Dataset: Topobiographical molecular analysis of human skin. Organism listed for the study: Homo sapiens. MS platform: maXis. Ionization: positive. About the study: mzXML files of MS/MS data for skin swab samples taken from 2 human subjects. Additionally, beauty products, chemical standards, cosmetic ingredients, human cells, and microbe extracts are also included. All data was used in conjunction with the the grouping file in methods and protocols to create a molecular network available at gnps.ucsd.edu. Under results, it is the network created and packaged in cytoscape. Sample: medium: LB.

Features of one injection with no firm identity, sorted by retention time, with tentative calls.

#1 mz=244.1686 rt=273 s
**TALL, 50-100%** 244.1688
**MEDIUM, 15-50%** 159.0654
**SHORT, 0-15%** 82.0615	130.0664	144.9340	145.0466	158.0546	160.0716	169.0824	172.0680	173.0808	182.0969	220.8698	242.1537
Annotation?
C16H22NO+; most likely C16H21NO as [M+H]+. No structure assigned.

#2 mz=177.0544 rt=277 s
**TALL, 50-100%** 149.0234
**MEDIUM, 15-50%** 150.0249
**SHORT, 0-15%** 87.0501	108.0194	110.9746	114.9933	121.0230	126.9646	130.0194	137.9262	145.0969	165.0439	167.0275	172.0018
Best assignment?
Ion formula probably C10H9O3+. This scan alone may not settle the call. Estimated probability 0.71.
Annotated peaks: 149.0234 = C8H5O3+ (C2H4 lost)

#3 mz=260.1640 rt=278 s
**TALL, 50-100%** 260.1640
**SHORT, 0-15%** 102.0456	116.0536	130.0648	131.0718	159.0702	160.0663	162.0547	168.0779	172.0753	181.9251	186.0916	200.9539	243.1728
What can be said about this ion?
Ion formula probably C16H22NO2+.

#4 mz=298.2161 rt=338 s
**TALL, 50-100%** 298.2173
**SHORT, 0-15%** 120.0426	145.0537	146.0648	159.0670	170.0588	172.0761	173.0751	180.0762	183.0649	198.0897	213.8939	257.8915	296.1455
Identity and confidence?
C20H28NO+; most likely C20H27NO as [M+H]+. No structure assigned.

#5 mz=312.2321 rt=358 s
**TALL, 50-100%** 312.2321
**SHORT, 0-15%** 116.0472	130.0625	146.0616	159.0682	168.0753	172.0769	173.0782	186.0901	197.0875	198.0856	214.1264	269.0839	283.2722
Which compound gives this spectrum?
C21H30NO+; most likely C21H29NO as [M+H]+. No structure assigned.

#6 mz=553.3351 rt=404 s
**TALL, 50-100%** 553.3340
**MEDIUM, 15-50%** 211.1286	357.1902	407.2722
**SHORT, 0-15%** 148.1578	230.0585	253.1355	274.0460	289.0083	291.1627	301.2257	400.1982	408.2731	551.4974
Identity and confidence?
Ion formula probably C28H50NaO9+. Another ion of the same compound would help confirm this.

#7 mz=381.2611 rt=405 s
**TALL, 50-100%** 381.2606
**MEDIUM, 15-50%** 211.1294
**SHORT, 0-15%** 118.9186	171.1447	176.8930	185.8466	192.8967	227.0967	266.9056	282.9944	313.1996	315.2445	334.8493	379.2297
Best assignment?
Ion formula probably C20H38NaO5+. Another ion of the same compound would help confirm this.

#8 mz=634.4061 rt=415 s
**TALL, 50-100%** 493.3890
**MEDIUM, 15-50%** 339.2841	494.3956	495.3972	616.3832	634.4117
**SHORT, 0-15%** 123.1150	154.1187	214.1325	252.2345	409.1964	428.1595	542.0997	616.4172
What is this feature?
Ion formula probably C32H61NO9P+.
Annotated peaks: 634.4117 = C32H61NO9P+ precursor; 494.3956 = C26H57NO5P+; 493.3890 = C30H53O5+; 409.1964 = C18H34O8P+; 339.2841 = C21H39O3+; 123.1150 = C9H15+

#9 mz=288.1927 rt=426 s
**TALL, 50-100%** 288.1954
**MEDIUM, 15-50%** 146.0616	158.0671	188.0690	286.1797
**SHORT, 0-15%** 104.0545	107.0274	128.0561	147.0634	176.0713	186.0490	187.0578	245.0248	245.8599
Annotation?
Ion formula probably C18H26NO2+. This scan alone may not settle the call.

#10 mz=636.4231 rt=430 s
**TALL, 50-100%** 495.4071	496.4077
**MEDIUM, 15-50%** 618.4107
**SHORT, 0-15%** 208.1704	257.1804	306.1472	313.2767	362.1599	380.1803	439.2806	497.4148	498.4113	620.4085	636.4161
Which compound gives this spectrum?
Ion formula probably C32H63NO9P+. Estimated probability 0.57.
Annotated peaks: 636.4161 = C32H63NO9P+ precursor; 618.4107 = C32H61NO8P+ (H2O lost); 496.4077 = C26H59NO5P+; 495.4071 = C30H55O5+; 439.2806 = C21H44O7P+; 380.1803 = C16H31NO7P+; 208.1704 = C13H22NO+

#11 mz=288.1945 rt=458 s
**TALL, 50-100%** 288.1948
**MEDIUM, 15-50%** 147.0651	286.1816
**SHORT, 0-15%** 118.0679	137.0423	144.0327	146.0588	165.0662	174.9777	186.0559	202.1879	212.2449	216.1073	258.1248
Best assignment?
Ion formula probably C18H26NO2+.

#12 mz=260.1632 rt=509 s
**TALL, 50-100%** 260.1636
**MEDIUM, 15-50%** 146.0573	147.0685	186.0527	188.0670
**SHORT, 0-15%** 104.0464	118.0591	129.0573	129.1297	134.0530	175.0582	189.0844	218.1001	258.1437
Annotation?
Composition C16H22NO2+; not identified further. This scan alone may not settle the call.

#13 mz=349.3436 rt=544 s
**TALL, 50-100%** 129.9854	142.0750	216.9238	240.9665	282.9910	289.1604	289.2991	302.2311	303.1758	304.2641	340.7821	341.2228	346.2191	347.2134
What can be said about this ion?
Ion formula probably C24H45O+. Another ion of the same compound would help confirm this.

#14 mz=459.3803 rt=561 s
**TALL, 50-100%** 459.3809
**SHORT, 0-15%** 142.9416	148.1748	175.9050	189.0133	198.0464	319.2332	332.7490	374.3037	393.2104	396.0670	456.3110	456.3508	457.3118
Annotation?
Ion formula probably C28H52NaO3+. Another ion of the same compound would help confirm this.

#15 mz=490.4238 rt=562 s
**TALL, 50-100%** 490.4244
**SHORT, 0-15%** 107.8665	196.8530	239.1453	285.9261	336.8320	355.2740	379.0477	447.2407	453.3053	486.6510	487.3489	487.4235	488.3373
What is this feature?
Ion formula probably C31H56NO3+. This scan alone may not settle the call.
